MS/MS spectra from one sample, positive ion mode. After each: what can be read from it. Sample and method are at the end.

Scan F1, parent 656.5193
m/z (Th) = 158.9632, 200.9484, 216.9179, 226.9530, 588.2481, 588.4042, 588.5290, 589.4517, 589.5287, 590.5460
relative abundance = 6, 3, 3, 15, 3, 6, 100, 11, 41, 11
Likely inorganic or metal-containing ion. Retention 10.0 min.

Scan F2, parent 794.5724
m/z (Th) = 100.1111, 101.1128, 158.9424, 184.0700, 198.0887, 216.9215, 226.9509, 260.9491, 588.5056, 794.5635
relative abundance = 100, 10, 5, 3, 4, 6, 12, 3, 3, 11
Ion formula probably C45H81NO8P+. Retention 10.0 min.
Fragment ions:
794.5635 C45H81NO8P+ precursor
198.0887 C6H17NO4P+
100.1111 C6H14N+

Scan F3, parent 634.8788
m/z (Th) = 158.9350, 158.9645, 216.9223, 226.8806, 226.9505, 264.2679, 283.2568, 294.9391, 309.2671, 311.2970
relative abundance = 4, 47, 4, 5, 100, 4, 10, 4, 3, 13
Likely inorganic or metal-containing ion. Retention 10.1 min.

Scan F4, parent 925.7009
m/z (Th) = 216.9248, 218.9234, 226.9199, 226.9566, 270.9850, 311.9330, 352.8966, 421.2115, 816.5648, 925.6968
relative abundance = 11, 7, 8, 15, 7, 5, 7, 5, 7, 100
Ion formula probably C52H98N2O9P+. This scan alone may not settle the call. Retention 10.2 min.

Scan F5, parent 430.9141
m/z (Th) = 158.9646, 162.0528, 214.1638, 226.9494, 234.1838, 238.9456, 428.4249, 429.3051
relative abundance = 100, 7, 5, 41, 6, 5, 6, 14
Reads as salt cluster ion (C6O6F9Na4+). Retention 10.2 min.

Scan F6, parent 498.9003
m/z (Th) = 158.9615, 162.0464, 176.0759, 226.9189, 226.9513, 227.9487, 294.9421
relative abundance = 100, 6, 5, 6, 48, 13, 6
Likely inorganic or metal-containing ion. Retention 10.3 min.

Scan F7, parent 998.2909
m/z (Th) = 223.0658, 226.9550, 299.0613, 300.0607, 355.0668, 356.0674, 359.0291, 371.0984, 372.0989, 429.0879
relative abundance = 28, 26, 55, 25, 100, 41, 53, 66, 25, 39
Likely siloxane background ion. Retention 10.3 min.

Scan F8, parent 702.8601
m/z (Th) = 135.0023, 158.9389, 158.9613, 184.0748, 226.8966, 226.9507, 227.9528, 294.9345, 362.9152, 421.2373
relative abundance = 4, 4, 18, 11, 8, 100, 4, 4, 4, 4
Reads as salt cluster ion (C7H14O21P2Na9+). This scan alone may not settle the call. Retention 10.3 min.

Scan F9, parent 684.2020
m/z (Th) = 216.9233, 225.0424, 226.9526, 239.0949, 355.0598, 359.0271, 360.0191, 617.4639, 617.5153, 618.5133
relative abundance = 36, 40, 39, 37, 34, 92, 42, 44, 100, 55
Likely siloxane background ion. This scan alone may not settle the call. Retention 10.4 min.

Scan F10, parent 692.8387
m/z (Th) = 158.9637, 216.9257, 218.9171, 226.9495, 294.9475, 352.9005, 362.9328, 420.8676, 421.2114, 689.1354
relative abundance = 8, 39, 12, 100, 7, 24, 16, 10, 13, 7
Likely inorganic or metal-containing ion. This scan alone may not settle the call. Retention 10.4 min.

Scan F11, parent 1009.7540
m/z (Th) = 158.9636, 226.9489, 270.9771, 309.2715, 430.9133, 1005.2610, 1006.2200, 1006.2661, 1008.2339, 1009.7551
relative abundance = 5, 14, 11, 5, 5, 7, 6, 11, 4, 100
Ion formula probably C56H106NaO13+. This ion alone may not settle the call. Retention 10.4 min.

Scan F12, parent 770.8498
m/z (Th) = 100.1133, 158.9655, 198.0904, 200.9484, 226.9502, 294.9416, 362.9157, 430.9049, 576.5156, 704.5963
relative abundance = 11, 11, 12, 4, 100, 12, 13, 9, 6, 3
Reads as salt cluster ion (C11H7O18F6Na10+). Retention 10.5 min.

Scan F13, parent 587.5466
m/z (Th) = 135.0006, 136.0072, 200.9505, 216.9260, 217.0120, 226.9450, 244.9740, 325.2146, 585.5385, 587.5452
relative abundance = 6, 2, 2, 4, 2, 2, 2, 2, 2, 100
Likely inorganic or metal-containing ion. This scan alone may not settle the call. Retention 10.6 min.

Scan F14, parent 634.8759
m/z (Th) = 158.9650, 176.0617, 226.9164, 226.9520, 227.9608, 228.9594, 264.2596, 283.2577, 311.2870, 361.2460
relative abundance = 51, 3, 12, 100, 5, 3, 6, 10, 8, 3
Likely inorganic or metal-containing ion. Retention 10.6 min.

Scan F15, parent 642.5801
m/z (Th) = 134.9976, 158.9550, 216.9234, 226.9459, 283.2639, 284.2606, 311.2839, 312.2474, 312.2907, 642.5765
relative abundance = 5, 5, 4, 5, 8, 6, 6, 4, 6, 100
Ion formula probably C42H76NO3+. This scan alone may not settle the call. Retention 10.6 min.

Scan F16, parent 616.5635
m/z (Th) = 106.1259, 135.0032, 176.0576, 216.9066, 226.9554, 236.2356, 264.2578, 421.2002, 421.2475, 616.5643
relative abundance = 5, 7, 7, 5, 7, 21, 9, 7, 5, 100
A weak lead: Cer 40:4;O2, C40H73NO3, [M+H]+. Retention 10.6 min.

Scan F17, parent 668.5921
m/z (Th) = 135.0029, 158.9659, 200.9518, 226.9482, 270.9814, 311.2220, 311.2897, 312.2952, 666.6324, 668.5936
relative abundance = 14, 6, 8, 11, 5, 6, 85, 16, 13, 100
Ion formula probably C44H78NO3+. This scan alone may not settle the call. Much of the strong signal is not assigned to this ion. Retention 10.7 min.

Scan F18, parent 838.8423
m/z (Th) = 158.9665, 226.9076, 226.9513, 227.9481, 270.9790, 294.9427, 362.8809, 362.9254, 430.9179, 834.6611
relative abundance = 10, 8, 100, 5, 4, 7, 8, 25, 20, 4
Reads as salt cluster ion (C12H8O20F6Na11+). Retention 10.7 min.

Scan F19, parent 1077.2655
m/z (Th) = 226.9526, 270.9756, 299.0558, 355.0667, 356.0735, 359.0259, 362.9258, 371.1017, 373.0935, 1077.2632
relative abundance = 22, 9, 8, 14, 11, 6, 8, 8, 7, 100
Likely siloxane background ion. This scan alone may not settle the call. Retention 10.9 min.

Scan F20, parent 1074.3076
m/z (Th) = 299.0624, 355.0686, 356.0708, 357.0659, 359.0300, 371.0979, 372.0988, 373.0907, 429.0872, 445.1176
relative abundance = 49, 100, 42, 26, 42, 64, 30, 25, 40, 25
Likely siloxane background ion. Retention 10.9 min.

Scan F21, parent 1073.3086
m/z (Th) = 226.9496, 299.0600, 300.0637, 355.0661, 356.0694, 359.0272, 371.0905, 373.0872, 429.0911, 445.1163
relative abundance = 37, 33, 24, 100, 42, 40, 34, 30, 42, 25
Likely siloxane background ion. Retention 10.9 min.

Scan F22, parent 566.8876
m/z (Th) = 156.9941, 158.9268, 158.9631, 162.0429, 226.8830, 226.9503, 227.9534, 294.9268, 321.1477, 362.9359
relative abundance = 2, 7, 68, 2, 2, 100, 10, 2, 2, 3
Reads as salt cluster ion (C8O8F12Na5+). Retention 11.0 min.

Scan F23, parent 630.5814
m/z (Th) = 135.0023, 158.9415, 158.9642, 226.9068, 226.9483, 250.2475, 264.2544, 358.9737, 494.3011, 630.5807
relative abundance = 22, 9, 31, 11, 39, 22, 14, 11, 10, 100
Ion formula probably C39H77NNaO3+. This scan alone may not settle the call. Much of the strong signal is not assigned to this ion. Retention 11.1 min.

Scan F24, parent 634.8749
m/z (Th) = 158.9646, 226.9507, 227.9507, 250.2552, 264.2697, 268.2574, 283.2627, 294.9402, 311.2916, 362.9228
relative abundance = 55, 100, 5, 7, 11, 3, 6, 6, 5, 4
Likely inorganic or metal-containing ion. Retention 11.1 min.

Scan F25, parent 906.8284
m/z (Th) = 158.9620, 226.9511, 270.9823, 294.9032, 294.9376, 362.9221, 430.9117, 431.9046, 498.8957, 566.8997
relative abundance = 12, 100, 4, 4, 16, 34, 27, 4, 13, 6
Reads as salt cluster ion (C13H13O26Na14+). This scan alone may not settle the call. Retention 11.2 min.

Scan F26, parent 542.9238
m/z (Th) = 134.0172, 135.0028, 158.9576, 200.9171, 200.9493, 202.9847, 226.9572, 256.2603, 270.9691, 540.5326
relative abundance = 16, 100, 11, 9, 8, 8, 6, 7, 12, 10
Likely inorganic or metal-containing ion. This scan alone may not settle the call. Retention 11.2 min.

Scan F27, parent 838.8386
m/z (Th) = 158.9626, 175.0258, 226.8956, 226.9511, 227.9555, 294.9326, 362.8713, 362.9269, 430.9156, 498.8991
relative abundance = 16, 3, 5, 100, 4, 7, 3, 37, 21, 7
Reads as salt cluster ion (C12H8O20F6Na11+). Retention 11.3 min.

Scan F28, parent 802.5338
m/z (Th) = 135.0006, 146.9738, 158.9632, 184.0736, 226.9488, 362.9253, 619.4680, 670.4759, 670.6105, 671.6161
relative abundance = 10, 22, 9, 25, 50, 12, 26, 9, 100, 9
Ion formula probably C46H77NO8P+. Much of the strong signal is not assigned to this ion. Retention 11.4 min.

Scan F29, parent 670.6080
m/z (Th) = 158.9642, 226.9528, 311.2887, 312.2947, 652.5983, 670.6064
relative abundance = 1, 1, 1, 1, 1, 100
Ion formula probably C44H80NO3+. This scan alone may not settle the call. Retention 11.5 min.

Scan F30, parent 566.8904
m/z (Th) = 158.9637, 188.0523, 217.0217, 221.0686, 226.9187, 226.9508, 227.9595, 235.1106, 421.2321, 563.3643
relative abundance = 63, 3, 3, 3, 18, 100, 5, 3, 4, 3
Reads as salt cluster ion (C8H8O16Na9+). Retention 11.6 min.

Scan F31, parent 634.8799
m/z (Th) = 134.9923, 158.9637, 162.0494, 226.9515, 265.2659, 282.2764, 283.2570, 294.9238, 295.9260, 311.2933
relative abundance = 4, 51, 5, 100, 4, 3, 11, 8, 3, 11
Likely inorganic or metal-containing ion. Retention 11.7 min.

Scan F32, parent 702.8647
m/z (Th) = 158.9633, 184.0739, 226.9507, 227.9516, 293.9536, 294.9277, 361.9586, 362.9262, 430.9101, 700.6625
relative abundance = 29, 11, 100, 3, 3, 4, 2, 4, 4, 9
Reads as salt cluster ion (C10O10F15Na6+). Retention 11.8 min.

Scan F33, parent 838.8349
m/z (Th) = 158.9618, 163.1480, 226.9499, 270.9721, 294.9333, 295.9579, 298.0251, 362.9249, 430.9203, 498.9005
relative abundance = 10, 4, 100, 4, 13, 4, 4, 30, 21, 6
Reads as salt cluster ion (C12H8O20F6Na11+). Retention 11.9 min.

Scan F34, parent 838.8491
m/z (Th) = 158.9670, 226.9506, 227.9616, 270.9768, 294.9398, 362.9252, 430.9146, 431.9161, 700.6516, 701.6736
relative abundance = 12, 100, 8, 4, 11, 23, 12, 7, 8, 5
Reads as salt cluster ion (C12H8O20F6Na11+). Retention 12.0 min.

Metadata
Source given for the study: animalia
Instrument: maXis
Preparation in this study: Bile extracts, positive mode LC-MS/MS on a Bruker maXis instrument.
Material: bile
Method: positive mode LC-MS/MS, maXis
Title: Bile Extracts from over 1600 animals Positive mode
Tags: Bile Acids, Animals, Bile Salts
